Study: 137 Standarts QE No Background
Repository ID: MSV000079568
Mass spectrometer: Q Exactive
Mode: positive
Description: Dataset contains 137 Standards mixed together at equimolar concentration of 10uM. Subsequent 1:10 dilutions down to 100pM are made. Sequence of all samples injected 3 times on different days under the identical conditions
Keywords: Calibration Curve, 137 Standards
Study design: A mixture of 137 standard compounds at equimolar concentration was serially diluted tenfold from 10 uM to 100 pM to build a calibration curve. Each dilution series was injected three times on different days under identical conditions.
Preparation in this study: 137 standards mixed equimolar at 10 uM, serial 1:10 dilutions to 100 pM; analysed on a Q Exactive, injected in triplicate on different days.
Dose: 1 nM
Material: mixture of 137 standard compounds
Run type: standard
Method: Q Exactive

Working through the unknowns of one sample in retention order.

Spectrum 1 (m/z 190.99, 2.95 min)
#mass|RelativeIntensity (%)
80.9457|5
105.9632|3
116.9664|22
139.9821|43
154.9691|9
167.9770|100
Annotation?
Likely inorganic or metal-containing ion.

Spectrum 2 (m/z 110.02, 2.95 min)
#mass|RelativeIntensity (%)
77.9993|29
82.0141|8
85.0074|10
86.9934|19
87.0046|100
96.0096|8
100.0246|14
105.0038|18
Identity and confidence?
Reads as magnesium adduct ion (MgC2H4N3O+).

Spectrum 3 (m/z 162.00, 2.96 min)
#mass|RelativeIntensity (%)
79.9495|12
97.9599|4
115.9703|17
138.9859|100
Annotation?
Likely inorganic or metal-containing ion.

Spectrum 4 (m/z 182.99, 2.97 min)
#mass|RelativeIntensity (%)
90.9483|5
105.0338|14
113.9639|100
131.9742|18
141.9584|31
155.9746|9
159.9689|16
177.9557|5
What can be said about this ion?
Likely inorganic or metal-containing ion.

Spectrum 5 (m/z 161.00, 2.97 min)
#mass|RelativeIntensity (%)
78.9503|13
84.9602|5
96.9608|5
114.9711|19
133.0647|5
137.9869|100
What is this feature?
Likely inorganic or metal-containing ion.

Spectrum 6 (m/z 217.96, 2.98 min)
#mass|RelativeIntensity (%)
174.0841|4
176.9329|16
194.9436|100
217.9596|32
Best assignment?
Reads as salt cluster ion (C4H7NO3NaK2+).

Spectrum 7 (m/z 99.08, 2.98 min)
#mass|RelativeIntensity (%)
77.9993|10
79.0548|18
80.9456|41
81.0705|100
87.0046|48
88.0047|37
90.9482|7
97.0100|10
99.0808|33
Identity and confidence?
Fragments with one fitting formula: 81.0705 C6H9+.

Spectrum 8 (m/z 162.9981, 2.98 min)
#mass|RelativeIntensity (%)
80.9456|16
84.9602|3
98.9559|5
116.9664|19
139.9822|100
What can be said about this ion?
Likely inorganic or metal-containing ion.

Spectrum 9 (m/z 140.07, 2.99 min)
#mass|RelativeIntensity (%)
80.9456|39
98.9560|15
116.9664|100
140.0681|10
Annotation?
Likely inorganic or metal-containing ion.

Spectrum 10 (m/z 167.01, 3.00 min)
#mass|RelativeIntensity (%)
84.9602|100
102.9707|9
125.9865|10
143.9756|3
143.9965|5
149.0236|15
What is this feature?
Likely inorganic or metal-containing ion.

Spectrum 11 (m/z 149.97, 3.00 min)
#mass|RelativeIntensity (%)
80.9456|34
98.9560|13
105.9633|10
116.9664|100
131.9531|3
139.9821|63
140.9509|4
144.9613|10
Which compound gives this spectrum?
Likely inorganic or metal-containing ion.

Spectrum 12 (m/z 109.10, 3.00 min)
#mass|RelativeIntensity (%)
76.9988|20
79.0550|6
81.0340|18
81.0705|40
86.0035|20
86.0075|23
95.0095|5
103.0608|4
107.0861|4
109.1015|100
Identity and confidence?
Fragments with one fitting formula: 107.0861 C8H11+, 81.0705 C6H9+, 79.0550 C6H7+.

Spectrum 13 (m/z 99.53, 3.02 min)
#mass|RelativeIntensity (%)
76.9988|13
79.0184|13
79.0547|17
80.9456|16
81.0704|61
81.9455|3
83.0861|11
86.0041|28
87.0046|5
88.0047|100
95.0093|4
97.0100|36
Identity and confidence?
Unknown.

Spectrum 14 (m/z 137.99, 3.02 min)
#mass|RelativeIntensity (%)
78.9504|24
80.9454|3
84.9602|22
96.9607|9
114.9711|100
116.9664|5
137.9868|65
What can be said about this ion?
Likely inorganic or metal-containing ion.

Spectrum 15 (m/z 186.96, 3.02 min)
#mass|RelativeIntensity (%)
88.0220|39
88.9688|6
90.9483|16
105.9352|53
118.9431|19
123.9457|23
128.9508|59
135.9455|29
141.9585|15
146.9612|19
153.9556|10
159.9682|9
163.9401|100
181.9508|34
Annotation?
Likely inorganic or metal-containing ion.

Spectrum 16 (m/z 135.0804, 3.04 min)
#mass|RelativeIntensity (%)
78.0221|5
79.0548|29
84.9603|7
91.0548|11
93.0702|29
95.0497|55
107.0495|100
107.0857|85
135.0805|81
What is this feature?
Fragments with one fitting formula: 91.0548 C7H7+, 79.0548 C6H7+. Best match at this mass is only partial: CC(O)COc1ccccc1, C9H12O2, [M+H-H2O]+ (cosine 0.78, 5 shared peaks).

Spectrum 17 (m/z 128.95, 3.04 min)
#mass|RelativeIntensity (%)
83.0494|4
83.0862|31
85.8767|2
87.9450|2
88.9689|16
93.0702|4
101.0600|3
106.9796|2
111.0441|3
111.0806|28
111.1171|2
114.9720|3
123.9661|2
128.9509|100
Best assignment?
Unknown.

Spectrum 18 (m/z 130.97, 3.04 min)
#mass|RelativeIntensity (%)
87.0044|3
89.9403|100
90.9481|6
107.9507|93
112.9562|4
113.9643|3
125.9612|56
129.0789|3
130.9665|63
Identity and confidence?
Likely inorganic or metal-containing ion.

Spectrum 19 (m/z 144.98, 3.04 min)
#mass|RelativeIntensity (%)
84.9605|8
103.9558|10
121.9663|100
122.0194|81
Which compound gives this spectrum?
Likely inorganic or metal-containing ion.

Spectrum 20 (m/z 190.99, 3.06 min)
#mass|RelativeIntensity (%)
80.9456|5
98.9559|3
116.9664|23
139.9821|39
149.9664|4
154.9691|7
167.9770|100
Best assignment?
Likely inorganic or metal-containing ion.

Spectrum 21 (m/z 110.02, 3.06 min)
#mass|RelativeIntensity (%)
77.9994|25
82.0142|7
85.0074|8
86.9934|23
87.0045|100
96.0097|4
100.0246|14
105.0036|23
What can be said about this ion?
Reads as magnesium adduct ion (MgC2H4N3O+).

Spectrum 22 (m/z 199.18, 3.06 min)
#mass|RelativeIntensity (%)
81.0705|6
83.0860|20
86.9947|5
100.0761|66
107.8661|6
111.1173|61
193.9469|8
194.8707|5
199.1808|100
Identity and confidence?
Fragments with one fitting formula: 111.1173 C8H15+, 83.0860 C6H11+, 81.0705 C6H9+.

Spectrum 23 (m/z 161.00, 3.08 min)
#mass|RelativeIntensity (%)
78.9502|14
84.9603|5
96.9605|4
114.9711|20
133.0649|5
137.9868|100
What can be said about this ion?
Likely inorganic or metal-containing ion.

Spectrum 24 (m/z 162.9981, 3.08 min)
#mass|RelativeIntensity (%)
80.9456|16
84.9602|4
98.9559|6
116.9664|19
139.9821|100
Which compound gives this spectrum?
Likely inorganic or metal-containing ion.

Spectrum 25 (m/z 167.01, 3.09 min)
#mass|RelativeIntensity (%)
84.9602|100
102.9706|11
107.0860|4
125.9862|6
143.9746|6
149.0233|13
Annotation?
Likely inorganic or metal-containing ion.

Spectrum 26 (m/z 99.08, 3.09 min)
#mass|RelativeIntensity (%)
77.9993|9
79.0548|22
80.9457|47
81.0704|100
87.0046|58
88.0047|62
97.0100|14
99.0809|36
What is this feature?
Fragments with one fitting formula: 81.0704 C6H9+.

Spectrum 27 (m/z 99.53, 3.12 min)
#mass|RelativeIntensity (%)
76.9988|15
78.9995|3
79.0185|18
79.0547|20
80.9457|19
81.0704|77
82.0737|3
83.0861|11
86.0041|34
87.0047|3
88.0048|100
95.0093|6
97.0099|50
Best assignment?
Unassigned.

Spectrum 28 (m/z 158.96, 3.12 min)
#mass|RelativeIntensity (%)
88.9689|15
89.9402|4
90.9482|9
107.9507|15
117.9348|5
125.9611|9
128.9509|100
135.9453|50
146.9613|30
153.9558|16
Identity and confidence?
Likely inorganic or metal-containing ion.

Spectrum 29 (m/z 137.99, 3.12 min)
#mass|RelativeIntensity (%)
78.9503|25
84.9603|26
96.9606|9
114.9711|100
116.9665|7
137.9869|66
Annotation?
Likely inorganic or metal-containing ion.
